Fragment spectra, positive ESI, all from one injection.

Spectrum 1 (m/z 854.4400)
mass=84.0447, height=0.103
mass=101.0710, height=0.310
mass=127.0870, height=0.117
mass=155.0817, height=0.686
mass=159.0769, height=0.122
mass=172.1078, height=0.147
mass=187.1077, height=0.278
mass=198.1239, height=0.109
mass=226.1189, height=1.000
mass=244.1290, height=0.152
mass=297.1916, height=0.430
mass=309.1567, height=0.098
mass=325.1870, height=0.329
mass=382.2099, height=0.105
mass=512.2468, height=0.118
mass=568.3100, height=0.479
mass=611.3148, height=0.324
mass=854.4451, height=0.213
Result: Fragments with one fitting formula: 101.0710 C4H9N2O+, 84.0447 C4H6NO+. RT = 105 s

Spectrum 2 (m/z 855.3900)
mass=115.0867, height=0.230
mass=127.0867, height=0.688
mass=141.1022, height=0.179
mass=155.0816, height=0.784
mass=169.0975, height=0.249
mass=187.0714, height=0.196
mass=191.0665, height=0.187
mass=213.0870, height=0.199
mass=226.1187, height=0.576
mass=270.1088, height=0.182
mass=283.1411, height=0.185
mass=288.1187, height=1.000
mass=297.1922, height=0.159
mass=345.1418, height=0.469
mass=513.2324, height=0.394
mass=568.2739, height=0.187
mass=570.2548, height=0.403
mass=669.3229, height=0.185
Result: Fragments with one fitting formula: 115.0867 C5H11N2O+. RT = 102 s

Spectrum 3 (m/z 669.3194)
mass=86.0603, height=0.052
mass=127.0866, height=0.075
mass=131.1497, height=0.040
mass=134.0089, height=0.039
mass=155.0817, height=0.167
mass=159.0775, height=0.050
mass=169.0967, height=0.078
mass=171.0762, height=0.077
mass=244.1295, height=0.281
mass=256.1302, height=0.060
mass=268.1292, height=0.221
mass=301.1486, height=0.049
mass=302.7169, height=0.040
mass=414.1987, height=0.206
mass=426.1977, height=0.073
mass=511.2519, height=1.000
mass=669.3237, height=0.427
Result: Fragments with one fitting formula: 171.0762 C7H11N2O3+, 86.0603 C4H8NO+. RT = 60 s

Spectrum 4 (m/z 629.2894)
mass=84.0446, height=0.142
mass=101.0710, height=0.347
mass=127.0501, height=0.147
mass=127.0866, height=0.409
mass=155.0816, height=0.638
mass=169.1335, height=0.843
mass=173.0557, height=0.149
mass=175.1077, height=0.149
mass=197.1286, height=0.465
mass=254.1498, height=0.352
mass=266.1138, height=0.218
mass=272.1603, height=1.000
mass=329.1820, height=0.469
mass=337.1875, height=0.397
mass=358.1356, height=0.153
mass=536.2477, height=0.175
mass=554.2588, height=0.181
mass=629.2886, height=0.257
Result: Ion C25H41N8O11+, likely [M+H]+ of C25H40N8O11; structure open. RT = 60 s.
Fragment ions: 84.0446 = C4H6NO+ | 101.0710 = C4H9N2O+ | 127.0501 = C5H7N2O2+ | 127.0866 = C6H11N2O+ | 155.0816 = C7H11N2O2+ | 169.1335 = C9H17N2O+ | 173.0557 = C6H9N2O4+ | 175.1077 = C7H15N2O3+ | 197.1286 = C10H17N2O2+ | 254.1498 = C12H20N3O3+ | 536.2477 = C23H34N7O8+ loss of C2H7NO3 | 554.2588 = C23H36N7O9+ loss of C2H5NO2 | 629.2886 = precursor
Structure candidates for C25H40N8O11 [M+H]+, most likely first: CC(C)C(NC(=O)C1CCCN1C(=O)CNC(=O)C(CCC(N)=O)NC(=O)C(CC(=O)O)NC(=O)CN)C(=O)NCC(=O)O (in silico): 17% | none of these: 83%

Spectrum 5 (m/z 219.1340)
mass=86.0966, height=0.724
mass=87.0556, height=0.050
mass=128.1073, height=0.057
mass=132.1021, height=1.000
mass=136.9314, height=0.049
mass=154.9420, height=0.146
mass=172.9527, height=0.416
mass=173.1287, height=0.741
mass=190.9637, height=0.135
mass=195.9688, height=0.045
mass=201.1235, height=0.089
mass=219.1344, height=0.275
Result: Tentatively Serylleucine, CC(C)CC(NC(=O)C(N)CO)C(=O)O or a related isomer (C9H18N2O4, [M+H]+). Likely class: Carboxylic acids and derivatives. RT = 38 s.
Fragment ions: 86.0966 = C5H12N+ | 87.0556 = C3H7N2O+ | 128.1073 = C7H14NO+ loss of C2H5NO3 | 132.1021 = C6H14NO2+ loss of C3H5NO2 | 173.1287 = C8H17N2O2+ loss of CH2O2 | 201.1235 = C9H17N2O3+ loss of H2O | 219.1344 = precursor
Structure candidates for C9H18N2O4 [M+H]+, most likely first: Serylleucine, CC(C)CC(NC(=O)C(N)CO)C(=O)O: 69% | Ser-Ile, CCC(C)C(NC(=O)C(N)CO)C(=O)O: 5% | none of these: 26%

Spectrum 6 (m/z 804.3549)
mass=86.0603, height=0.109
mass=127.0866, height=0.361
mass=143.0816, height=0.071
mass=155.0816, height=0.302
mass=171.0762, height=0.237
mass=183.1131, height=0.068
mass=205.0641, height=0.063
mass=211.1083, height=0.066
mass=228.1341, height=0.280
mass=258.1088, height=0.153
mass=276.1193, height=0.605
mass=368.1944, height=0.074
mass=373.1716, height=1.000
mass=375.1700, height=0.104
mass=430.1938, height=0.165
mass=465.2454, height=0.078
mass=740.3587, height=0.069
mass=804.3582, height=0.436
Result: Ion C32H54N9O13S+, likely [M+H]+ of C32H53N9O13S; structure open. RT = 96 s.
Fragment ions: 86.0603 = C4H8NO+ | 127.0866 = C6H11N2O+ | 143.0816 = C6H11N2O2+ | 155.0816 = C7H11N2O2+ | 171.0762 = C7H11N2O3+ | 804.3582 = precursor

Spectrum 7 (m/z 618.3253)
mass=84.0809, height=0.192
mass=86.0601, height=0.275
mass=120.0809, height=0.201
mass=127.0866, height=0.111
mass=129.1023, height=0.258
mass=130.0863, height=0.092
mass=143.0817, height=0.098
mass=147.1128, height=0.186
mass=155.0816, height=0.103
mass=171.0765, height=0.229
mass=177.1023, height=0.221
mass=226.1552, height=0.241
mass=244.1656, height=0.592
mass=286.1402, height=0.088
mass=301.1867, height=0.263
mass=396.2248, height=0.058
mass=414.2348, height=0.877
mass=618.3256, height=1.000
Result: Likely NCCCCC(NC(=O)C1CCCN1C(=O)CNC(=O)C1CC(O)CN1C(=O)C(Cc1ccccc1)NC(=O)CN)C(=O)O or a close isomer (C29H43N7O8, [M+H]+). Likely class: Carboxylic acids and derivatives. RT = 93 s.
Fragment ions: 84.0809 = C5H10N+ | 86.0601 = C4H8NO+ | 120.0809 = C8H10N+ | 127.0866 = C6H11N2O+ | 129.1023 = C6H13N2O+ | 130.0863 = C6H12NO2+ | 143.0817 = C6H11N2O2+ | 147.1128 = C6H15N2O2+ | 155.0816 = C7H11N2O2+ | 171.0765 = C7H11N2O3+ | 177.1023 = C10H13N2O+ | 226.1552 = C11H20N3O2+ | 244.1656 = C11H22N3O3+ | 301.1867 = C13H25N4O4+ | 396.2248 = C18H30N5O5+ | 414.2348 = C18H32N5O6+ | 618.3256 = precursor
Structure candidates for C29H43N7O8 [M+H]+, most likely first: NCCCCC(NC(=O)C1CCCN1C(=O)CNC(=O)C1CC(O)CN1C(=O)C(Cc1ccccc1)NC(=O)CN)C(=O)O: 75% | none of these: 25%

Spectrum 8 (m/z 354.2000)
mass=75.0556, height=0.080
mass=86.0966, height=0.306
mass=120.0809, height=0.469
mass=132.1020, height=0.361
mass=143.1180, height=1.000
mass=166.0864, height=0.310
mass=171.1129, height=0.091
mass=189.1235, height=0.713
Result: Fragments with one fitting formula: 120.0809 C8H10N+, 86.0966 C5H12N+, 75.0556 C2H7N2O+. Commonly read as 120.0809 (phenylalanine immonium), 86.0966 (leucine or isoleucine immonium), though other structures fit. RT = 40 s

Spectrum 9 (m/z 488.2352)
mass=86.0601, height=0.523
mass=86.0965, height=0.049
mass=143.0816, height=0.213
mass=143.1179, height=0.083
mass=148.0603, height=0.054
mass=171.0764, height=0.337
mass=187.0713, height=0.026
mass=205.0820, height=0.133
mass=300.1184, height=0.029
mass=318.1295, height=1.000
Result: Tentatively CC(C)CC(NC(=O)CN)C(=O)N1CC(O)CC1C(=O)NCC(=O)NC(CCC(=O)O)C(=O)O or a related isomer (C20H33N5O9, [M+H]+). Likely class: Carboxylic acids and derivatives. RT = 91 s.
Fragment ions: 86.0601 = C4H8NO+ | 86.0965 = C5H12N+ | 143.0816 = C6H11N2O2+ | 143.1179 = C7H15N2O+ | 148.0603 = C5H10NO4+ | 171.0764 = C7H11N2O3+ | 205.0820 = C7H13N2O5+ | 318.1295 = C12H20N3O7+
Structure candidates for C20H33N5O9 [M+H]+, most likely first: CC(C)CC(NC(=O)CN)C(=O)N1CC(O)CC1C(=O)NCC(=O)NC(CCC(=O)O)C(=O)O: 41% | CCC(C)C(NC(=O)CN)C(=O)N1CC(O)CC1C(=O)NCC(=O)NC(CCC(=O)O)C(=O)O (in silico): 4% | none of these: 55%

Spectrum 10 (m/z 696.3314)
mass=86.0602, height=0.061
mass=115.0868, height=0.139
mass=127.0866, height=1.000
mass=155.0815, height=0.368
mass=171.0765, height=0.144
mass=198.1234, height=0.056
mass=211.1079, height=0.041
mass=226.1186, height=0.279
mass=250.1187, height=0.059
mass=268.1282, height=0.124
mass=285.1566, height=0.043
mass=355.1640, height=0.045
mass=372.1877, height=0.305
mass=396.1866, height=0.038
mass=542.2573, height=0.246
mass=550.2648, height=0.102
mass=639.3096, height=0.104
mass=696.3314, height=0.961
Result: Ion C29H46N9O11+, likely [M+H]+ of C29H45N9O11; structure open. RT = 60 s.
Fragment ions: 86.0602 = C4H8NO+ | 115.0868 = C5H11N2O+ | 127.0866 = C6H11N2O+ | 155.0815 = C7H11N2O2+ | 171.0765 = C7H11N2O3+ | 198.1234 = C9H16N3O2+ | 211.1079 = C10H15N2O3+ | 226.1186 = C10H16N3O3+ | 250.1187 = C12H16N3O3+ | 639.3096 = C27H43N8O10+ loss of C2H3NO | 696.3314 = precursor
Structure candidates for C29H45N9O11 [M+H]+, most likely first: CC(NC(=O)CNC(=O)C(CCC(N)=O)NC(=O)C1CCCN1C(=O)CNC(=O)C1CC(O)CN1C(=O)C1CCCN1C(=O)CN)C(=O)O (in silico): 21% | none of these: 79%

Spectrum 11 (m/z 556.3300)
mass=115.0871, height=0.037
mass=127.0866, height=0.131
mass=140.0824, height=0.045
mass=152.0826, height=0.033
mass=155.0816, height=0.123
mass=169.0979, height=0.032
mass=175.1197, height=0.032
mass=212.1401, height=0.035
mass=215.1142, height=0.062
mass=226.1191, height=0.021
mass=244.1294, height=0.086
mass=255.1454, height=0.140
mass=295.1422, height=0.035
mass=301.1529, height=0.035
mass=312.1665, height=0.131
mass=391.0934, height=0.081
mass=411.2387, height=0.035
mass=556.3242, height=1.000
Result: Fragments with one fitting formula: 115.0871 C5H11N2O+. RT = 35 s

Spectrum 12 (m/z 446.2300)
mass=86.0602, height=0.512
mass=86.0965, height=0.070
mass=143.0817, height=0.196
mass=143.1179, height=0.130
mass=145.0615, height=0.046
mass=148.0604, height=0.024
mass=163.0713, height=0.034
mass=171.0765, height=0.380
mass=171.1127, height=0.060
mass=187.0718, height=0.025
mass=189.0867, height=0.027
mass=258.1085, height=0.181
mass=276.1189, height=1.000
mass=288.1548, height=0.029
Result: Fragments with one fitting formula: 86.0965 C5H12N+, 86.0602 C4H8NO+. Candidate ion formulas, none certain: C23H32N3O6+, score 0.15. RT = 45 s

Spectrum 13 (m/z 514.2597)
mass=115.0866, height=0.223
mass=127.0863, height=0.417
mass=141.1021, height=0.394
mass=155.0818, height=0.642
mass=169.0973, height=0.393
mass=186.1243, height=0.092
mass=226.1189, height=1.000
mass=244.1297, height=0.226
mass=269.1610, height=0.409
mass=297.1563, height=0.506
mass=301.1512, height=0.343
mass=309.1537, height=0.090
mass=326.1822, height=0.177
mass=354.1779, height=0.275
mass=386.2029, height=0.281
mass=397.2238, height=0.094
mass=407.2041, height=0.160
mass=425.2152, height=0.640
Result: Ion C21H36N7O8+, likely [M+H]+ of C21H35N7O8; structure open. A better scan would help confirm this. RT = 40 s.
Fragment ions: 115.0866 = C5H11N2O+ | 127.0863 = C6H11N2O+ | 141.1021 = C7H13N2O+ | 155.0818 = C7H11N2O2+ | 169.0973 = C8H13N2O2+ | 186.1243 = C8H16N3O2+ | 226.1189 = C10H16N3O3+ | 301.1512 = C12H21N4O5+ | 354.1779 = C15H24N5O5+ | 386.2029 = C16H28N5O6+ | 407.2041 = C18H27N6O5+ | 425.2152 = C18H29N6O6+ loss of C3H7NO2

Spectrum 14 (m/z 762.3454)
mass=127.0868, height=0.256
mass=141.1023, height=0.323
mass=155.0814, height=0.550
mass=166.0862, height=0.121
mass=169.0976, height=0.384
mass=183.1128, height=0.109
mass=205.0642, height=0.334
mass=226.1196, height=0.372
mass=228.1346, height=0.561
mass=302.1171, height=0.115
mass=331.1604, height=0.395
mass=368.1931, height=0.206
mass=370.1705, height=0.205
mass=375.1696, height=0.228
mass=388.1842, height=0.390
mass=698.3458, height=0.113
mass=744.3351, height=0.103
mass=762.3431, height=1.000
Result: Ion formula probably C30H52N9O12S+. RT = 89 s.
Fragment ions: 127.0868 = C6H11N2O+ | 141.1023 = C7H13N2O+ | 155.0814 = C7H11N2O2+ | 698.3458 = C29H48N9O11+ loss of CH4OS | 744.3351 = C30H50N9O11S+ loss of H2O | 762.3431 = precursor

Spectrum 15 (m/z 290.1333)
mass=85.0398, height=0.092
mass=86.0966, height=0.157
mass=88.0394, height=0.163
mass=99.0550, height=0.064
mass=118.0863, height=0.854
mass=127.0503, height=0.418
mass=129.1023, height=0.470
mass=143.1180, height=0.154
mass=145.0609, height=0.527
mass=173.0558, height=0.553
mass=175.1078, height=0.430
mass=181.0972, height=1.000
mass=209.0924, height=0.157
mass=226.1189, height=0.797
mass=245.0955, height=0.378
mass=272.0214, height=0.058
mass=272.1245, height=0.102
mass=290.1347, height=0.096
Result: Ion C11H20N3O6+, likely [M+H]+ of C11H19N3O6; structure open. RT = 32 s.
Fragment ions: 85.0398 = C3H5N2O+ | 86.0966 = C5H12N+ | 88.0394 = C3H6NO2+ | 99.0550 = C4H7N2O+ | 118.0863 = C5H12NO2+ | 127.0503 = C5H7N2O2+ | 129.1023 = C6H13N2O+ | 143.1180 = C7H15N2O+ | 145.0609 = C5H9N2O3+ | 173.0558 = C6H9N2O4+ | 175.1078 = C7H15N2O3+ | 181.0972 = C9H13N2O2+ | 209.0924 = C10H13N2O3+ loss of CH7NO3 | 226.1189 = C10H16N3O3+ loss of CH2O2 + H2O | 272.1245 = C11H18N3O5+ loss of H2O | 290.1347 = precursor

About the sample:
Acquired on: Q Exactive
Study design: Interaction between Pseudomonas chlororaphis PCL1606 and Bacillus amyloliquefaciens FZB42 on King's B agar was studied by metabolomics. Monocultures, co-cultures with wild-type Bacillus and with a glpK mutant (Mut5) were sampled at 24 and 48 h, alongside medium controls.
Run type: medium control
Medium: King's B agar
Title: PCL1606-amyloliquefaciens defin
